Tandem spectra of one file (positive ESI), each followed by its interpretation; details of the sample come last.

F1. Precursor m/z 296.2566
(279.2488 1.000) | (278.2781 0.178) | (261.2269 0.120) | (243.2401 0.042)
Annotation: Ion formula C18H34NO2+; adduct and structure open. A better scan would help confirm this. Much of the strong signal is not assigned to this ion. RT 373 s.

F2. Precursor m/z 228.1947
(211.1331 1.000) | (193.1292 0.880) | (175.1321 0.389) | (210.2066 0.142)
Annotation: Best ion formula, uncertain: C13H26NO2+. A better scan would help confirm this. Much of the strong signal is not assigned to this ion. RT 387 s.

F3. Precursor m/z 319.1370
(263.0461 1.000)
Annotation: Best ion formula, uncertain: C14H23O8+. Another ion of the same compound would help confirm this. RT 416 s.

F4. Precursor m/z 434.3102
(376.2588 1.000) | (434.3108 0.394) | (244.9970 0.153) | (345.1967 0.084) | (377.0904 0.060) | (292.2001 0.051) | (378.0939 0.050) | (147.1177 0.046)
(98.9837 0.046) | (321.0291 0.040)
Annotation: Ion C23H40N5O3+, likely [M+H]+ of C23H39N5O3; structure open. A better scan would help confirm this. RT 418 s.
Annotated peaks: 292.2001: C16H26N3O2+ loss of C7H14N2O; 376.2588: C21H34N3O3+ loss of C2H6N2; 434.3108: precursor

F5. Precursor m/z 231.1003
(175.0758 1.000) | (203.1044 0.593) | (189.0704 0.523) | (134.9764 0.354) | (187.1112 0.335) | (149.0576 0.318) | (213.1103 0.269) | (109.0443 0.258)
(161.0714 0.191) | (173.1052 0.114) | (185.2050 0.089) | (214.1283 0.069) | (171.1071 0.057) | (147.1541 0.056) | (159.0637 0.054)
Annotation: Best ion formula, uncertain: C14H15O3+. Much of the strong signal is not assigned to this ion. RT 446 s.

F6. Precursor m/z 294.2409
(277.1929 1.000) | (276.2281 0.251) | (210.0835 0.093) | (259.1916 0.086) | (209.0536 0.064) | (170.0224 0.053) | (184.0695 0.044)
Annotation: Ion formula C18H32NO2+; adduct and structure open. A better scan would help confirm this. Much of the strong signal is not assigned to this ion. RT 456 s.

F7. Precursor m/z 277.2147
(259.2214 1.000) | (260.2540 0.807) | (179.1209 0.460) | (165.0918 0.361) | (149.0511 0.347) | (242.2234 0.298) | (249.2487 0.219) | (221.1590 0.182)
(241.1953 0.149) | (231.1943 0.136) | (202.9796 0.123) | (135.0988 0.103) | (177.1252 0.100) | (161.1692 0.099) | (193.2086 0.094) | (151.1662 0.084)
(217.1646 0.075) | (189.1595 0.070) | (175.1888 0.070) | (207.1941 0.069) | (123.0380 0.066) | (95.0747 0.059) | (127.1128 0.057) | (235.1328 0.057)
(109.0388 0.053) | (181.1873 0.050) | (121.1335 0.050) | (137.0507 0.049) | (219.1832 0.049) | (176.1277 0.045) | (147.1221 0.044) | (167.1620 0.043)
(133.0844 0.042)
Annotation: Best ion formula, uncertain: C18H29O2+. Much of the strong signal is not assigned to this ion. RT 484 s.

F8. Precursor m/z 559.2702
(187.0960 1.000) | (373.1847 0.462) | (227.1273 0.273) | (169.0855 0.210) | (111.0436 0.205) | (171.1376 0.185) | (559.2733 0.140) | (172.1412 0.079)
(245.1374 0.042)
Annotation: Fragments with one fitting formula: 171.1376 C10H19O2+, 111.0436 C6H7O2+. Tentative formulas, best first: C26H40N4NaO8+ (score 0.14, explains 92%). RT 484 s.

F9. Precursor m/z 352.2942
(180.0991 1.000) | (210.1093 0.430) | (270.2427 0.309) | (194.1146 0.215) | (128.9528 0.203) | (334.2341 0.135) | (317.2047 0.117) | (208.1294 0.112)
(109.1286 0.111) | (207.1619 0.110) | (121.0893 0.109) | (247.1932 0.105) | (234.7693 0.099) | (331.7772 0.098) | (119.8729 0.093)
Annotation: Best ion formula, uncertain: C20H38N3O2+. A better scan would help confirm this. RT 523 s.

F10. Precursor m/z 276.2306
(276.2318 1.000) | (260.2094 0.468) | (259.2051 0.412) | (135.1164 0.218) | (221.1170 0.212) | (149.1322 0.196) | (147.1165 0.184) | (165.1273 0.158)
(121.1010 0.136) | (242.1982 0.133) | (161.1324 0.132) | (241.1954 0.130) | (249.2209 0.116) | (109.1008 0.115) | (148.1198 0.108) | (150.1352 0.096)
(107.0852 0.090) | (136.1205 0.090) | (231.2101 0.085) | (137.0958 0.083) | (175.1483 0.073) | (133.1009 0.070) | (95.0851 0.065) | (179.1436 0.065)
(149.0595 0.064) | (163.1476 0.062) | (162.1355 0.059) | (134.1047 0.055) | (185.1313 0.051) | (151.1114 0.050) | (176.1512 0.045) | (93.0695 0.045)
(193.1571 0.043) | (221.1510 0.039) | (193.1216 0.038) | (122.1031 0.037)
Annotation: Ion formula C18H30NO+; adduct and structure open. A better scan would help confirm this. RT 540 s.
Annotated peaks: 93.0695: C7H9+ loss of C11H21NO; 95.0851: C7H11+ loss of C11H19NO; 107.0852: C8H11+ loss of C10H19NO; 109.1008: C8H13+ loss of C10H17NO; 121.1010: C9H13+ loss of C9H17NO; 133.1009: C10H13+ loss of C8H17NO; 135.1164: C10H15+ loss of C8H15NO; 137.0958: C9H13O+ loss of C9H17N; 147.1165: C11H15+ loss of C7H15NO; 149.1322: C11H17+ loss of C7H13NO; 151.1114: C10H15O+ loss of C8H15N; 161.1324: C12H17+ loss of C6H13NO; 163.1476: C12H19+ loss of C6H11NO; 165.1273: C11H17O+ loss of C7H13N; 175.1483: C13H19+ loss of C5H11NO; 179.1436: C12H19O+ loss of C6H11N; 231.2101: C17H27+ loss of CH3NO; 241.1954: C18H25+ loss of H2O + NH3; 249.2209: C17H29O+ loss of HCN; 259.2051: C18H27O+ loss of NH3; 276.2318: precursor

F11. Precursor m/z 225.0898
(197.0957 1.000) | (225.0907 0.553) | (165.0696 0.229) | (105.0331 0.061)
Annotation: [M+H-H2O]+ of C15H14O3; best candidate, uncertain: methyl 2-hydroxy-2,2-diphenylacetate, COC(=O)C(O)(c1ccccc1)c1ccccc1. RT 550 s.
Annotated peaks: 105.0331: C7H5O+ loss of C8H8O; 165.0696: C13H9+ loss of C2H4O2; 197.0957: C14H13O+ loss of CO; 225.0907: precursor
Chance of each structure for C15H14O3 [M+H-H2O]+: 0.69 methyl 2-hydroxy-2,2-diphenylacetate, COC(=O)C(O)(c1ccccc1)c1ccccc1; 0.31 none of these

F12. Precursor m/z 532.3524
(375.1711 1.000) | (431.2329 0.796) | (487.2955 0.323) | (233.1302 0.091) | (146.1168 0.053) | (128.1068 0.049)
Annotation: Neutral losses: C2H7N to 487.2955. Tentative formulas, best first: C31H51NO4P+ (score 0.22, explains 78%). RT 554 s.

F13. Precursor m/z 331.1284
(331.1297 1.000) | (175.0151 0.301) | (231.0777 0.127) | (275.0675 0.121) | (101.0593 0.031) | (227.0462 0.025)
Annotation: Best ion formula, uncertain: C15H24O6P+. RT 558 s.
Annotated peaks: 101.0593: C5H9O2+; 175.0151: C6H8O4P+ loss of C9H16O2; 227.0462: C10H12O4P+ loss of C5H12O2; 231.0777: C10H16O4P+ loss of C5H8O2; 275.0675: C11H16O6P+ loss of C4H8; 331.1297: precursor
Chance of each structure for C15H23O6P [M+H]+: 0.15 CCCCOP(=O)(OCC1(CO)COC1)Oc1ccccc1 (in silico); 0.85 none of these

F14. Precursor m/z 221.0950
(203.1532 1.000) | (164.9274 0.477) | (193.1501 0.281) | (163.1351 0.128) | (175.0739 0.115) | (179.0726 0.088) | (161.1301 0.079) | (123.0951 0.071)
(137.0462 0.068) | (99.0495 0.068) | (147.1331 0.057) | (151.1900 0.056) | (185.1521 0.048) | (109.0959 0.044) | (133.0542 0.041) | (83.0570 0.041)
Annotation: Ion formula C16H13O+; adduct and structure open. A better scan would help confirm this. Much of the strong signal is not assigned to this ion. RT 589 s.

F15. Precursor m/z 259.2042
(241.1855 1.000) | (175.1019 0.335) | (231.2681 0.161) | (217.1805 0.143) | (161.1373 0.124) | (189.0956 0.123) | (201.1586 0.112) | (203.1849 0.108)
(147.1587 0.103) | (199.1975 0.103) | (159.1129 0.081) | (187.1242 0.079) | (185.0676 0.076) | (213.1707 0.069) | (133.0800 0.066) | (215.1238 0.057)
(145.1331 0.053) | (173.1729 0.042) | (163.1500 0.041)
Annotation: Ion formula C18H27O+; adduct and structure open. A better scan would help confirm this. Much of the strong signal is not assigned to this ion. RT 596 s.

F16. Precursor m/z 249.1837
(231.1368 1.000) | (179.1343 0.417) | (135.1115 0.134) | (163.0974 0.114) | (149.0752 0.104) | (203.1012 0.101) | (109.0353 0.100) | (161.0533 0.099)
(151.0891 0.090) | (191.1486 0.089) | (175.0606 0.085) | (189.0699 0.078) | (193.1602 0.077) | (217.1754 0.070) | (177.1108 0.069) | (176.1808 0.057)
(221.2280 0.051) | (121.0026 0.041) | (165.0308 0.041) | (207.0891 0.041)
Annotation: Ion formula C16H25O2+; adduct and structure open. A better scan would help confirm this. Much of the strong signal is not assigned to this ion. RT 607 s.

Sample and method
Species: Homo sapiens
Instrument: LTQ Orbitrap Velos
Treatment: MERS-CoV delta35 mutant infection
Method: lipidomics, positive mode
Time: 3 hours
Material: Calu-3 2B4 cells
Project: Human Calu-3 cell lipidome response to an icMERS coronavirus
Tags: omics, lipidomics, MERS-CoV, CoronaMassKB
